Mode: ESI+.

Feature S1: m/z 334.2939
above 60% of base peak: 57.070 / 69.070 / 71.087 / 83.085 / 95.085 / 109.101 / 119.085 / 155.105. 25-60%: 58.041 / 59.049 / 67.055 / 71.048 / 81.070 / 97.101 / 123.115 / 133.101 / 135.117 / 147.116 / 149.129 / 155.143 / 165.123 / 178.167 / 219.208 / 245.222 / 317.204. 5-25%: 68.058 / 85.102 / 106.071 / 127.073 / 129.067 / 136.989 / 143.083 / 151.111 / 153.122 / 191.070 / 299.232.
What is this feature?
Ion formula probably C18H40NO4+.
Annotated peaks: 155.143 C10H19O+ | 151.111 C10H15O+ | 147.116 C11H15+ | 135.117 C10H15+ | 133.101 C10H13+ | 119.085 C9H11+ | 109.101 C8H13+ | 97.101 C7H13+ | 95.085 C7H11+ | 85.102 C6H13+ | 83.085 C6H11+ | 81.070 C6H9+ | 71.048 C4H7O+ | 69.070 C5H9+ | 67.055 C5H7+ | 59.049 C3H7O+ | 57.070 C4H9+

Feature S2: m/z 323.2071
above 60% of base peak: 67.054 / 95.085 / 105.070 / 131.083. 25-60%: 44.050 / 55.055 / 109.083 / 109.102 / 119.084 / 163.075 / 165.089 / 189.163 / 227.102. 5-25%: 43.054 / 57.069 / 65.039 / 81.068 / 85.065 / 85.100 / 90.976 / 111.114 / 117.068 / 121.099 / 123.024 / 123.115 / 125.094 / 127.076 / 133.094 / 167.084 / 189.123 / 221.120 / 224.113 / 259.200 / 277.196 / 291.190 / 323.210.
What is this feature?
Small ions: 127.076 C7H11O2+, 109.102 C8H13+, 105.070 C8H9+, 95.085 C7H11+, 67.054 C5H7+, 65.039 C5H5+, 57.069 C4H9+, 55.055 C4H7+, 44.050 C2H6N+, 43.054 C3H7+. Formula: undetermined. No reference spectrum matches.

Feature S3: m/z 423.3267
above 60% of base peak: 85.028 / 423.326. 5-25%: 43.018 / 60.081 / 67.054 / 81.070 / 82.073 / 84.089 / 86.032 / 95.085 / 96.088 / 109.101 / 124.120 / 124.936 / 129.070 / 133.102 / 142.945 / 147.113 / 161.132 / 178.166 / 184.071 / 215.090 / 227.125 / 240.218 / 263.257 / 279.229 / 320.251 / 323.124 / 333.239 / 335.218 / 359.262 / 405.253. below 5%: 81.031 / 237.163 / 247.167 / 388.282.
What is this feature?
Small ions: 161.132 C12H17+, 133.102 C10H13+, 129.070 C10H9+, 109.101 C8H13+, 95.085 C7H11+, 85.028 C4H5O2+, 81.070 C6H9+, 67.054 C5H7+, 60.081 C3H10N+, 43.018 C2H3O+. Commonly read as 85.028 (the acylcarnitine marker), though other structures fit. Tentative formulas, best first: C29H43O2+, score 0.34. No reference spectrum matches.

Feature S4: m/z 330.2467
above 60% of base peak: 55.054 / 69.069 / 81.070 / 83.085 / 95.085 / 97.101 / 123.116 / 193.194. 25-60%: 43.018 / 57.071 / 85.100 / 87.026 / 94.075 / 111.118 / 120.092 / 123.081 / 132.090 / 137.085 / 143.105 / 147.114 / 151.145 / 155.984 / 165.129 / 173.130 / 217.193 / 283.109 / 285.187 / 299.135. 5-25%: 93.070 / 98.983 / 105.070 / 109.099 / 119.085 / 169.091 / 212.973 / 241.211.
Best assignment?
Losses from the precursor: C2H7N to 285.187. Small ions: 123.081 C8H11O+, 119.085 C9H11+, 105.070 C8H9+, 97.101 C7H13+, 95.085 C7H11+, 93.070 C7H9+, 85.100 C6H13+, 83.085 C6H11+, 81.070 C6H9+, 69.069 C5H9+, 55.054 C4H7+, 43.018 C2H3O+. Tentative formulas, best first: C18H36NO2S+, score 0.16. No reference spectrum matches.

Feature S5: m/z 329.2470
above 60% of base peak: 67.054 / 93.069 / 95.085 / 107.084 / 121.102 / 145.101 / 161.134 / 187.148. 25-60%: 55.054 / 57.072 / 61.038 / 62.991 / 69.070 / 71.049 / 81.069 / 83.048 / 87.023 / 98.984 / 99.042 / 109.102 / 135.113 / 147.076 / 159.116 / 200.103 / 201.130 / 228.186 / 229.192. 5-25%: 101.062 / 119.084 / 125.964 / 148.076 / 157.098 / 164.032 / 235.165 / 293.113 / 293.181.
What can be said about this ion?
Tentative formulas, best first: C22H33O2+, score 0.51. If C22H33O2+: peaks explained: 187.148 C14H19+, 159.116 C12H15+, 145.101 C11H13+, 119.084 C9H11+, 109.102 C8H13+, 107.084 C8H11+, 95.085 C7H11+, 93.069 C7H9+, 83.048 C5H7O+, 81.069 C6H9+, 71.049 C4H7O+, 69.070 C5H9+, 67.054 C5H7+, 55.054 C4H7+. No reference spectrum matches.

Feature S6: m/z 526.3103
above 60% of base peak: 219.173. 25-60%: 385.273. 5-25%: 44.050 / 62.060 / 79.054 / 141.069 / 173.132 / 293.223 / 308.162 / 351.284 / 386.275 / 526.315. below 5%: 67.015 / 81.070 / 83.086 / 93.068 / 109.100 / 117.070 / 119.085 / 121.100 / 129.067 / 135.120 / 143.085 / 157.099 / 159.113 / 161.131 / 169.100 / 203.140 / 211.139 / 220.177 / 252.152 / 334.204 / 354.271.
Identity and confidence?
Small ions: 79.054 C6H7+, 62.060 C2H8NO+, 44.050 C2H6N+. Tentative formulas, best first: C26H44N3O8+, score 0.41. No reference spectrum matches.

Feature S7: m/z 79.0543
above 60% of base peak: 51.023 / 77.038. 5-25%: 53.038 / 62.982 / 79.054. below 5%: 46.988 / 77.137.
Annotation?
Ion formula probably C6H7+.

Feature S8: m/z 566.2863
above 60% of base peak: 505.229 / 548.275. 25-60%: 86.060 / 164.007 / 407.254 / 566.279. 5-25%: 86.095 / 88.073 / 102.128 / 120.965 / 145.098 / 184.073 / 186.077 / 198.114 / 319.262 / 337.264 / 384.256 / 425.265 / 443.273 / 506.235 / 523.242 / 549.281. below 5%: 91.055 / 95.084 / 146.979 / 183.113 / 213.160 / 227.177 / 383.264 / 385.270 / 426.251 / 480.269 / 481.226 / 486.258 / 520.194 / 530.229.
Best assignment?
Losses from the precursor: H2O to 548.275, C2H8NO4P to 425.265. Small ions: 102.128 C6H16N+, 86.060 C4H8NO+. Formula: undetermined. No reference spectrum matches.

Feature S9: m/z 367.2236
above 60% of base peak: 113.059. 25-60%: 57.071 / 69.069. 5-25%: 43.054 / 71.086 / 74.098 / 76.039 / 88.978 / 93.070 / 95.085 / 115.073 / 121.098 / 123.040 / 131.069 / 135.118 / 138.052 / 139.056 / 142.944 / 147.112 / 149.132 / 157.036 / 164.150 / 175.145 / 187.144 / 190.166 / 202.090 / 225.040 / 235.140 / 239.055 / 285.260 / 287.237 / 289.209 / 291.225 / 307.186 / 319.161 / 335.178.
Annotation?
Small ions: 149.132 C11H17+, 147.112 C6H15N2O2+, 135.118 C10H15+, 95.085 C7H11+, 93.070 C7H9+, 76.039 C2H6NO2+, 71.086 C5H11+, 69.069 C5H9+, 57.071 C4H9+, 43.054 C3H7+. Formula: undetermined. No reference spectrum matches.

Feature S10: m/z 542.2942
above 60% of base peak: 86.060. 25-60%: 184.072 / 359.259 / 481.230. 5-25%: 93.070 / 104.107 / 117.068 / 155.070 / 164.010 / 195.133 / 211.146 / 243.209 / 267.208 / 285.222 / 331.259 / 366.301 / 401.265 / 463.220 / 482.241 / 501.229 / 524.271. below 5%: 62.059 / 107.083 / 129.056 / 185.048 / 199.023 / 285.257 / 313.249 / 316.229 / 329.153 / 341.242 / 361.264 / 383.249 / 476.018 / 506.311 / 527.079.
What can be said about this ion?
Small ions: 104.107 C5H14NO+, 93.070 C7H9+, 86.060 C4H8NO+. Commonly read as 104.107 (choline), though other structures fit. Formula: undetermined. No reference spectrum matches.

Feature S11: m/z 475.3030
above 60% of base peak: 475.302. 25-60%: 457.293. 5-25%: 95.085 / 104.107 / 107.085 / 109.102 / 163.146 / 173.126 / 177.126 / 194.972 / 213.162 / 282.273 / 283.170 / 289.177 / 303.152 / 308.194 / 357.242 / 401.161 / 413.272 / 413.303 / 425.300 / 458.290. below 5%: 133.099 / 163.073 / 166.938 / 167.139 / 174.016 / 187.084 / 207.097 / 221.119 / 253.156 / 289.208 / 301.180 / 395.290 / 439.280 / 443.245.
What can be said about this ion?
Losses from the precursor: H2O to 457.293, 2 H2O to 439.280. Small ions: 107.085 C8H11+, 104.107 C5H14NO+. Commonly read as 104.107 (choline), though other structures fit. Formula: undetermined. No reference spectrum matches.

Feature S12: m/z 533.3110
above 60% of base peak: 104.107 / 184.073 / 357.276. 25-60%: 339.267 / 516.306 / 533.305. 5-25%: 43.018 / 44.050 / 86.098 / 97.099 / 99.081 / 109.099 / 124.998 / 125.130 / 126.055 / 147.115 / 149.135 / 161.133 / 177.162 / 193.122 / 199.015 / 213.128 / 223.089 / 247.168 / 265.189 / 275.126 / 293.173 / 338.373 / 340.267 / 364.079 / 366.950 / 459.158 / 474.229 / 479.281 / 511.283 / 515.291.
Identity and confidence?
Losses from the precursor: C6H8O6 to 357.276. Small ions: 161.133 C12H17+, 126.055 C6H8NO2+, 104.107 C5H14NO+, 99.081 C6H11O+, 44.050 C2H6N+, 43.018 C2H3O+. Commonly read as 104.107 (choline), though other structures fit. Formula: undetermined. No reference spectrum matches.

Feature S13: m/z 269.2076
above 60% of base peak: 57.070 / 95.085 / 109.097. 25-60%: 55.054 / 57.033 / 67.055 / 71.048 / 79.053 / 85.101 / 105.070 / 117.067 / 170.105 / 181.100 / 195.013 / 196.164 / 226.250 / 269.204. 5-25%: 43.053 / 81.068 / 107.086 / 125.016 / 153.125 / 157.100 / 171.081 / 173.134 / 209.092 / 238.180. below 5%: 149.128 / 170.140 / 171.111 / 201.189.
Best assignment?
Small ions: 85.101 C6H13+, 67.055 C5H7+, 57.070 C4H9+, 57.033 C3H5O+, 55.054 C4H7+, 43.053 C3H7+. Formula: undetermined. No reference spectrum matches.

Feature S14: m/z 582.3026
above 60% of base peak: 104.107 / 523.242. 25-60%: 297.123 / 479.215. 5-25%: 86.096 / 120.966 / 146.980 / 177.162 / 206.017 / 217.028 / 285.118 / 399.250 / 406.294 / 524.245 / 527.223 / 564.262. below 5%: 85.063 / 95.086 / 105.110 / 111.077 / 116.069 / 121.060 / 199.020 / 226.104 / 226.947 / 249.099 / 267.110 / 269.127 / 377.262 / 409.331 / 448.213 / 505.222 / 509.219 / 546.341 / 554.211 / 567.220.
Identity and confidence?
Small ions: 104.107 C5H14NO+, 86.096 C5H12N+. Commonly read as 104.107 (choline), though other structures fit. Formula: undetermined. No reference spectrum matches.

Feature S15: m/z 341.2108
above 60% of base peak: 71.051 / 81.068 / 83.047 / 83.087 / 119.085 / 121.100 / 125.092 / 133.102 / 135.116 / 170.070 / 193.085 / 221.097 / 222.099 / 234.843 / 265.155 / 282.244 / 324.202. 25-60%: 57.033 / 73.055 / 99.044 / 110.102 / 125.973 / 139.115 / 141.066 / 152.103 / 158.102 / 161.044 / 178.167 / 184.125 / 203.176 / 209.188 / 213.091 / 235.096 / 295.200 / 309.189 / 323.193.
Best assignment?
Small ions: 119.085 C9H11+, 57.033 C3H5O+. Formula: undetermined. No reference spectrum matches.

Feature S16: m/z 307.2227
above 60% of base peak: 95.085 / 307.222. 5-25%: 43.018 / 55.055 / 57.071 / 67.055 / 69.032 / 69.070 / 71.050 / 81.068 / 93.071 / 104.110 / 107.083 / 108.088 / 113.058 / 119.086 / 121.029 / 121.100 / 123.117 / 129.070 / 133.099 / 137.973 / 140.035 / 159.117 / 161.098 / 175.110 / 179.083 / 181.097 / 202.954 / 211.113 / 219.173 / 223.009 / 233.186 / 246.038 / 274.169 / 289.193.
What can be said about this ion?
Small ions: 159.117 C12H15+, 123.117 C9H15+, 119.086 C9H11+, 95.085 C7H11+, 93.071 C7H9+, 71.050 C4H7O+, 69.070 C5H9+, 67.055 C5H7+, 57.071 C4H9+, 43.018 C2H3O+. Formula: undetermined. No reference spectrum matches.

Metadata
Source: Homo sapiens
MS platform: 6545 Q-TOF LC/MS
Data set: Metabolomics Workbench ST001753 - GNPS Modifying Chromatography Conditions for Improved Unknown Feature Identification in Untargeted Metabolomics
Keywords: GNPS
Accession: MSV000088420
